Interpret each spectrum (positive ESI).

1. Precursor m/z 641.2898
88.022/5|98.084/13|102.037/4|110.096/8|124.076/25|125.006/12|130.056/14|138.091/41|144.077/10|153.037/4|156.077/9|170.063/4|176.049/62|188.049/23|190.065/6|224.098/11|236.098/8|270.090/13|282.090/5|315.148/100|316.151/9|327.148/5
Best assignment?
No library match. No formula scored well. Fragments with one fitting formula: 138.091 C8H12NO+, 124.076 C7H10NO+, 110.096 C7H12N+. Observed at 2.6 min.

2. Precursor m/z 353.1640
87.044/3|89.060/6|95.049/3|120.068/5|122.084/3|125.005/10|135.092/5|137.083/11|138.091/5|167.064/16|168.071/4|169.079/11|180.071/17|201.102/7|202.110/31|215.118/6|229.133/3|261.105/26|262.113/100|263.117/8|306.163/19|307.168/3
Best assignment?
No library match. Ranked ion formulas (unconfirmed): C16H25N4O3S+, score 0.10. Fragments with one fitting formula: 138.091 C8H12NO+, 89.060 C4H9O2+. Observed at 3.2 min.

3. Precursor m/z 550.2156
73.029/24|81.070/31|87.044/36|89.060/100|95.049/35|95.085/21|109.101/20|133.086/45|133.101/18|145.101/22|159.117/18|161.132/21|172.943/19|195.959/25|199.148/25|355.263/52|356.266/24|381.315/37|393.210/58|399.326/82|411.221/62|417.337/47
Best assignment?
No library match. No formula scored well. Fragments with one fitting formula: 161.132 C12H17+, 159.117 C12H15+, 145.101 C11H13+, 109.101 C8H13+, 95.085 C7H11+, 95.049 C6H7O+, 89.060 C4H9O2+, 87.044 C4H7O2+, 81.070 C6H9+, 73.029 C3H5O2+. Commonly read as 89.060 (polyethylene glycol unit), though other structures fit. Observed at 4.5 min.

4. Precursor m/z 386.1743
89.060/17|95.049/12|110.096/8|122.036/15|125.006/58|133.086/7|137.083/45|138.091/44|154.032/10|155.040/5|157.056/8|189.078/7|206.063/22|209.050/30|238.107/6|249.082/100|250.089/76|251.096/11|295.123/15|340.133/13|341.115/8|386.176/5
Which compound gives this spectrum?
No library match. Ranked ion formulas (unconfirmed): C17H28N3O5S+, score 0.18. Mass differences fit C2H6O to 340.133. Fragments with one fitting formula: 138.091 C8H12NO+, 110.096 C7H12N+, 89.060 C4H9O2+. Commonly read as 89.060 (polyethylene glycol unit), though other structures fit. Observed at 3.1 min.

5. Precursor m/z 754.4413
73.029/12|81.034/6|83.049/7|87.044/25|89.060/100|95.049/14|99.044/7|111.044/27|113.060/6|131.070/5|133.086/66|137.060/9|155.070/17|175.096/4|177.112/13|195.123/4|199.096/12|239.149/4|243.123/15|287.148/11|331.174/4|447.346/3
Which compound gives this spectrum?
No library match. Ranked ion formulas (unconfirmed): C32H68NO18+, score 0.15. Fragments with one fitting formula: 155.070 C8H11O3+, 113.060 C6H9O2+, 111.044 C6H7O2+, 99.044 C5H7O2+, 89.060 C4H9O2+, 87.044 C4H7O2+, 83.049 C5H7O+, 81.034 C5H5O+, 73.029 C3H5O2+. Commonly read as 89.060 (polyethylene glycol unit), though other structures fit. Observed at 3.0 min.

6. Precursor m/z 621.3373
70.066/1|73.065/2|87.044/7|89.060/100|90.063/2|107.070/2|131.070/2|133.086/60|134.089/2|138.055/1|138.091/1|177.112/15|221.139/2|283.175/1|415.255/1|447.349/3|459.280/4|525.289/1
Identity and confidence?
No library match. Ranked ion formulas (unconfirmed): C32H49N2O10+, score 0.22. Fragments with one fitting formula: 89.060 C4H9O2+, 87.044 C4H7O2+. Commonly read as 89.060 (polyethylene glycol unit), though other structures fit. Observed at 2.6 min.

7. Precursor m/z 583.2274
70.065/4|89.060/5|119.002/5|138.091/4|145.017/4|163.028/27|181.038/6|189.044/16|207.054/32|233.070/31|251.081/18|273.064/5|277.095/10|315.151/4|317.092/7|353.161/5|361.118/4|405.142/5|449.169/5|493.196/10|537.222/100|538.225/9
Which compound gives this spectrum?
Ion formula probably C30H35N2O10+. Observed at 2.7 min.
Fragment ions: 537.222 = C29H33N2O8+ loss of CH2O2; 493.196 = C27H29N2O7+ loss of C3H6O3; 449.169 = C25H25N2O6+ loss of C5H10O4; 361.118 = C21H17N2O4+; 353.161 = C18H25O7+; 317.092 = C19H13N2O3+; 277.095 = C14H15NO5+•; 273.064 = C17H9N2O2+; 251.081 = C15H11N2O2+; 233.070 = C15H9N2O+; 207.054 = C13H7N2O+; 138.091 = C8H12NO+; 89.060 = C4H9O2+; 70.065 = C4H8N+

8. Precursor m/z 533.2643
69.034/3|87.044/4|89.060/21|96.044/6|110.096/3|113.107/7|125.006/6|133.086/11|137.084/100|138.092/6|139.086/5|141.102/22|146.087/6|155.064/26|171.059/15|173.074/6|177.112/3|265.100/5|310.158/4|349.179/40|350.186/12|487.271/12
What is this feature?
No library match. No formula scored well. Fragments with one fitting formula: 141.102 C7H13N2O+, 138.092 C8H12NO+, 113.107 C6H13N2+, 96.044 C5H6NO+, 89.060 C4H9O2+. Commonly read as 89.060 (polyethylene glycol unit), though other structures fit. Observed at 2.5 min.

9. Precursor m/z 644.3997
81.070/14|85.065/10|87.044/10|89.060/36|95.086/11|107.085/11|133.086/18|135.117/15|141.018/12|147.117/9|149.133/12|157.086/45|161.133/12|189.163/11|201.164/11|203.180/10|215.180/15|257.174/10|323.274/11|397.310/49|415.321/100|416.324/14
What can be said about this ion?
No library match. No formula scored well. Fragments with one fitting formula: 161.133 C12H17+, 157.086 C8H13O3+, 149.133 C11H17+, 147.117 C11H15+, 135.117 C10H15+, 107.085 C8H11+, 95.086 C7H11+, 89.060 C4H9O2+, 87.044 C4H7O2+, 85.065 C5H9O+, 81.070 C6H9+. Commonly read as 89.060 (polyethylene glycol unit), though other structures fit. Observed at 4.9 min.

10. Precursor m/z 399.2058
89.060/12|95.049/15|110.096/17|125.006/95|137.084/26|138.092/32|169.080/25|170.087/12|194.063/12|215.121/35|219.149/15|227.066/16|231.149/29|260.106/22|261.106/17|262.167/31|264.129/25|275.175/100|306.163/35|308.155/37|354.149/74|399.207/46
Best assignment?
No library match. Ranked ion formulas (unconfirmed): C18H31N4O4S+, score 0.12. Mass differences fit C2H7N to 354.149. Fragments with one fitting formula: 138.092 C8H12NO+, 110.096 C7H12N+, 95.049 C6H7O+, 89.060 C4H9O2+. Observed at 2.7 min.

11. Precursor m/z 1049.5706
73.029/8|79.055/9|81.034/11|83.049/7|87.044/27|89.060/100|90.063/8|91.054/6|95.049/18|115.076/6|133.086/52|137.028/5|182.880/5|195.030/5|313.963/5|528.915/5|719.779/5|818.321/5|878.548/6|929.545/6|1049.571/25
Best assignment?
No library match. No formula scored well. Fragments with one fitting formula: 115.076 C6H11O2+, 95.049 C6H7O+, 91.054 C7H7+, 89.060 C4H9O2+, 87.044 C4H7O2+, 83.049 C5H7O+, 81.034 C5H5O+, 79.055 C6H7+, 73.029 C3H5O2+. Commonly read as 89.060 (polyethylene glycol unit), though other structures fit. Observed at 3.6 min.

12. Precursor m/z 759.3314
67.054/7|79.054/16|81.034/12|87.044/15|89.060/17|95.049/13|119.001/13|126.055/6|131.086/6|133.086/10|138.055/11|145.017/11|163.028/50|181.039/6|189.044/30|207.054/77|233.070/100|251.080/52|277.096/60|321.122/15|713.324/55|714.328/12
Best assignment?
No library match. No formula scored well. Mass differences fit CH2O2 to 713.324. Fragments with one fitting formula: 131.086 C10H11+, 95.049 C6H7O+, 89.060 C4H9O2+, 87.044 C4H7O2+, 81.034 C5H5O+, 79.054 C6H7+, 67.054 C5H7+. Commonly read as 89.060 (polyethylene glycol unit), though other structures fit. Observed at 3.1 min.

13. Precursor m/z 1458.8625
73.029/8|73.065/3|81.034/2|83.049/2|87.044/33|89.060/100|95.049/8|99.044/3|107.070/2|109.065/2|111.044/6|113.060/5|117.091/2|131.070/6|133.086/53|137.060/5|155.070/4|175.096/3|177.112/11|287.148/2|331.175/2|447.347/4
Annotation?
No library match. No formula scored well. Fragments with one fitting formula: 89.060 C4H9O2+, 87.044 C4H7O2+, 73.029 C3H5O2+. Commonly read as 89.060 (polyethylene glycol unit), though other structures fit. Observed at 3.7 min.

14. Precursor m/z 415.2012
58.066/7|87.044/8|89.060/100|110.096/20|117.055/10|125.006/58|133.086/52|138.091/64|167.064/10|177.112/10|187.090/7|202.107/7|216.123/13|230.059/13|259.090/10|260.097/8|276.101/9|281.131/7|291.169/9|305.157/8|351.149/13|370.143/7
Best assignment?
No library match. Ranked ion formulas (unconfirmed): C18H31N4O5S+, score 0.08. Fragments with one fitting formula: 138.091 C8H12NO+, 117.055 C5H9O3+, 110.096 C7H12N+, 89.060 C4H9O2+, 87.044 C4H7O2+, 58.066 C3H8N+. Commonly read as 89.060 (polyethylene glycol unit), though other structures fit. Observed at 2.7 min.

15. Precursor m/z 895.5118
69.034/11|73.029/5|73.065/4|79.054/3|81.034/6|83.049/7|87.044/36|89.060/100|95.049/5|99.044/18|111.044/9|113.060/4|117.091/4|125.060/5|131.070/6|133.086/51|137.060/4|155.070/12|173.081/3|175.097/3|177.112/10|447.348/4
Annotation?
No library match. No formula scored well. Fragments with one fitting formula: 155.070 C8H11O3+, 131.070 C6H11O3+, 99.044 C5H7O2+, 95.049 C6H7O+, 89.060 C4H9O2+, 87.044 C4H7O2+, 83.049 C5H7O+, 81.034 C5H5O+, 73.029 C3H5O2+, 69.034 C4H5O+. Commonly read as 89.060 (polyethylene glycol unit), though other structures fit. Observed at 3.4 min.

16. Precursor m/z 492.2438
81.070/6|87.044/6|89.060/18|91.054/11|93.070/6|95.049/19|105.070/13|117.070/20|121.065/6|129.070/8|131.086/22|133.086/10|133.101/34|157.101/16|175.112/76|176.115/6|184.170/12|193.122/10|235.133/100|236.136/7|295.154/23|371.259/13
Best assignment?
Ion C22H38NO11+, likely [M+NH4]+ of C22H34O11; structure open. Observed at 4.5 min.
Fragment ions: 295.154 = C16H23O5+ loss of C6H15NO6; 235.133 = C14H19O3+; 193.122 = C12H17O2+; 184.170 = C11H22NO+; 175.112 = C12H15O+; 157.101 = C12H13+; 131.086 = C10H11+; 129.070 = C10H9+; 121.065 = C8H9O+; 117.070 = C9H9+; 105.070 = C8H9+; 95.049 = C6H7O+; 93.070 = C7H9+; 91.054 = C7H7+; 89.060 = C4H9O2+; 87.044 = C4H7O2+; 81.070 = C6H9+

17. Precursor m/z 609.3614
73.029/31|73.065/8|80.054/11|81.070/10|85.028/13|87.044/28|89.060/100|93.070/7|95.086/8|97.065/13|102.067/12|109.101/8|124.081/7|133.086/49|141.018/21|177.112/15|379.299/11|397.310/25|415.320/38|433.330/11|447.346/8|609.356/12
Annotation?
Ion C33H53O10+, likely [M+H]+ of C33H52O10; structure open. Class: Steroids and steroid derivatives. This scan alone may not settle the call. Observed at 4.8 min.
Fragment ions: 447.346 = C28H47O4+ loss of C5H6O6; 433.330 = C27H45O4+ loss of C6H8O6; 415.320 = C27H43O3+ loss of C6H10O7; 397.310 = C27H41O2+; 379.299 = C27H39O+; 177.112 = C8H17O4+; 141.018 = C6H5O4+; 109.101 = C8H13+; 97.065 = C6H9O+; 95.086 = C7H11+; 93.070 = C7H9+; 89.060 = C4H9O2+; 87.044 = C4H7O2+; 85.028 = C4H5O2+; 81.070 = C6H9+; 73.065 = C4H9O+; 73.029 = C3H5O2+

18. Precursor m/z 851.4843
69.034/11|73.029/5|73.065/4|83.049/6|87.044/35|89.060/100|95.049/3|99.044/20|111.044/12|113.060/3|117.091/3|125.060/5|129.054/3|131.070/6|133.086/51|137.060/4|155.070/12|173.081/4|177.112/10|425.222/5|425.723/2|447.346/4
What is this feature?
Tentatively Nonaethylene glycol, OCCOCCOCCOCCOCCOCCOCCOCCOCCO (C18H38O10, [2M+Na]+). Another ion of the same compound would help confirm this. Observed at 3.4 min.
Fragment ions: 177.112 = C8H17O4+; 155.070 = C8H11O3+; 131.070 = C6H11O3+; 125.060 = C7H9O2+; 111.044 = C6H7O2+; 99.044 = C5H7O2+; 89.060 = C4H9O2+; 87.044 = C4H7O2+; 83.049 = C5H7O+; 73.065 = C4H9O+; 73.029 = C3H5O2+; 69.034 = C4H5O+

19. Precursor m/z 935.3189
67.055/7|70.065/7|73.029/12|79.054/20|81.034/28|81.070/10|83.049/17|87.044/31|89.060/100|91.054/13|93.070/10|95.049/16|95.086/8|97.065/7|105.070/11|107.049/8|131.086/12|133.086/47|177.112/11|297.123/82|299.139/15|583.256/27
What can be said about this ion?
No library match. No formula scored well. Fragments with one fitting formula: 131.086 C10H11+, 105.070 C8H9+, 97.065 C6H9O+, 95.086 C7H11+, 95.049 C6H7O+, 93.070 C7H9+, 91.054 C7H7+, 89.060 C4H9O2+, 87.044 C4H7O2+, 83.049 C5H7O+, 81.070 C6H9+, 81.034 C5H5O+, 79.054 C6H7+, 73.029 C3H5O2+, 70.065 C4H8N+, 67.055 C5H7+. Commonly read as 89.060 (polyethylene glycol unit), though other structures fit. Observed at 4.5 min.

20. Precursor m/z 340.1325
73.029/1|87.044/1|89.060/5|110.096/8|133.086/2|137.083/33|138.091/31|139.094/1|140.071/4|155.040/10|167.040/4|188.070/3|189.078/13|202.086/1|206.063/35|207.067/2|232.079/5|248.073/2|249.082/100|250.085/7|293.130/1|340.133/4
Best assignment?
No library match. Ranked ion formulas (unconfirmed): C15H22N3O4S+, score 0.35. Fragments with one fitting formula: 138.091 C8H12NO+, 110.096 C7H12N+, 89.060 C4H9O2+. Observed at 3.2 min.

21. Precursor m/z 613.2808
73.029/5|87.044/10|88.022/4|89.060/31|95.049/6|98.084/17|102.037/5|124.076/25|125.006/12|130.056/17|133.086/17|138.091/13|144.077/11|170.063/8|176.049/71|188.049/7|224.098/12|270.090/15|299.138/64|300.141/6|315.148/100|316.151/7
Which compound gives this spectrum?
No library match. No formula scored well. Fragments with one fitting formula: 138.091 C8H12NO+, 89.060 C4H9O2+, 87.044 C4H7O2+, 73.029 C3H5O2+. Commonly read as 89.060 (polyethylene glycol unit), though other structures fit. Observed at 4.2 min.

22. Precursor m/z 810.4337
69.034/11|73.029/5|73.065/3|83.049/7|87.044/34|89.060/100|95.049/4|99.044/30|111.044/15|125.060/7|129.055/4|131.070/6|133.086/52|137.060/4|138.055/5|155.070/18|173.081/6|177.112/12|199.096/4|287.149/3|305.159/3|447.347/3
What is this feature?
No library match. No formula scored well. Fragments with one fitting formula: 89.060 C4H9O2+, 87.044 C4H7O2+, 83.049 C5H7O+, 69.034 C4H5O+. Commonly read as 89.060 (polyethylene glycol unit), though other structures fit. Observed at 2.9 min.

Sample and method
Source: Homo sapiens
MS platform: Q Exactive
Study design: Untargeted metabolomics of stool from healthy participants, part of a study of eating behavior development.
Method: C18 RP-UHPLC, Q Exactive, positive mode
Extract: ethanol-water (9:1)
Material: stool
Clinical group: healthy
Data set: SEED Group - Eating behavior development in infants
